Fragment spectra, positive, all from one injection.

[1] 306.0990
Dominant, 70-100%: 251.092 [C13H15O5+ (C2HNO lost)]
Major, 30-70%: 130.066 [C9H8N+] / 175.040 [C10H7O3+] / 207.067 [C11H11O4+ (C4H5NO2 lost)]
Minor, 10-30%: 147.045 [C9H7O2+]
Trace, 0-10%: 91.055 / 115.055 / 119.050 [C8H7O+] / 131.069 / 151.038 / 157.041 / 163.042 / 164.047 / 179.071 / 192.044 / 208.039 / 235.062 / 236.068
-> Best ion formula, uncertain: C15H16NO6+. Estimated probability 0.70. RT = 3.1 min.
Ranked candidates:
  O=C1OC2C(O)COC2(O)C1(O)Cc1c[nH]c2ccccc12 as [M+H]+ (12%)
  O=C(O)C1OC([n+]2ccc3ccccc3c2)C(O)C(O)C1O as [M]+ (in silico) (5%)
  O=C(O)C1OC([n+]2cccc3ccccc32)C(O)C(O)C1O as [M]+ (in silico) (5%)
  something else (78%)

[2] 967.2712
Dominant, 70-100%: 177.056 [C10H9O3+]
Major, 30-70%: 305.066 [C15H13O7+]
Minor, 10-30%: 137.024 [C7H5O3+] / 178.059 / 287.056 [C15H11O6+] / 339.108 [C16H19O8+]
Trace, 0-10%: 127.040 / 138.027 / 145.029 / 179.035 / 195.066 / 288.060 / 306.071 / 307.072 / 321.098 [C16H17O7+] / 322.101 / 329.066 [C17H13O7+] / 330.071 / 340.112 / 347.077 [C17H15O8+] / 371.077 / 431.099 / 449.108 / 501.162 / 625.154 / 626.156 / 787.207 / 788.208 / 949.265
-> Best ion formula, uncertain: C43H51O25+. This scan alone may not settle the call. Estimated probability 0.69. RT = 3.6 min

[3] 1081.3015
Dominant, 70-100%: 287.056 [C15H11O6+]
Major, 30-70%: 449.110 [C21H21O11+]
Minor, 10-30%: 288.061 / 919.250 / 1081.301 [C48H57O28+ precursor]
Trace, 0-10%: 289.061 / 450.111 / 451.114 / 920.252 / 921.257
-> Best ion formula, uncertain: C48H57O28+. Estimated probability 0.64. RT = 3.3 min

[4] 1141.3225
Dominant, 70-100%: 287.056 [C15H11O6+]
Minor, 10-30%: 288.060 / 449.108 / 979.271 / 980.271 [C40H52O28+•] / 1141.323 [C50H61O30+ precursor]
Trace, 0-10%: 289.063 / 450.112 / 817.220 / 981.279
-> Best ion formula, uncertain: C50H61O30+. This scan alone may not settle the call. Estimated probability 0.70. RT = 3.4 min

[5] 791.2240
Dominant, 70-100%: 305.067
Major, 30-70%: 137.024
Minor, 10-30%: 306.071
Trace, 0-10%: 127.037 / 138.028 / 139.033 / 145.050 / 163.066 / 179.036 / 195.031 / 203.037 / 245.046 / 287.057 / 288.055 / 307.074 / 329.067 / 347.080 / 353.069 / 371.081 / 431.097 / 449.109 / 467.119 / 611.155
-> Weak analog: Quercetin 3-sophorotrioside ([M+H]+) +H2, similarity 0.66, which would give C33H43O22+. RT = 1.1 min

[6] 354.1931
Dominant, 70-100%: 221.081 [C12H13O4+]
Major, 30-70%: 295.119 [C15H19O6+ (C3H9N lost)]
Minor, 10-30%: 177.055 / 222.084
Trace, 0-10%: 145.025 / 178.063 / 206.064
-> Ion C18H28NO6+, likely [M]+ of C18H28NO6; structure open. Estimated probability 0.73. RT = 2.2 min

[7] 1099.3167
Dominant, 70-100%: 147.045 [C9H7O2+] / 305.068 [C15H13O7+]
Major, 30-70%: 287.056 [C15H11O6+] / 309.097
Minor, 10-30%: 137.025 [C7H5O3+] / 306.070 / 347.080 [C17H15O8+] / 449.111 [C21H21O11+] / 471.152 [C21H27O12+] / 511.141 [C30H23O8+]
Trace, 0-10%: 165.056 [C9H9O3+] / 288.055 / 291.087 [C15H15O6+] / 310.100 / 328.077 / 329.066 [C17H13O7+] / 450.115 / 472.154 / 757.193 [C25H41O26+] / 919.252 [C42H47O23+] / 920.242 / 1081.301
-> Best ion formula, uncertain: C48H59O29+. Estimated probability 0.82. RT = 3.1 min

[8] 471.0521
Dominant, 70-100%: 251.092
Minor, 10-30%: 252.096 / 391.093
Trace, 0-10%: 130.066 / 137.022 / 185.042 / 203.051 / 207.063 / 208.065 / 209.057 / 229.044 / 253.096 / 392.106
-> The ion is C16H20N2NaO9S2+. Another ion of the same compound would help confirm this. RT = 1.1 min

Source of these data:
Source given for the study: food metagenome
Instrument: maXis
Study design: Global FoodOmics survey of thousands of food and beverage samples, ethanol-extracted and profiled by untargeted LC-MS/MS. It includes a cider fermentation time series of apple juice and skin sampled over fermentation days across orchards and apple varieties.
Material: food
Method: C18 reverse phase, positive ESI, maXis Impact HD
Extract: ethanol-water
Project: GFOP - Food - Plate1-26;28
Accession: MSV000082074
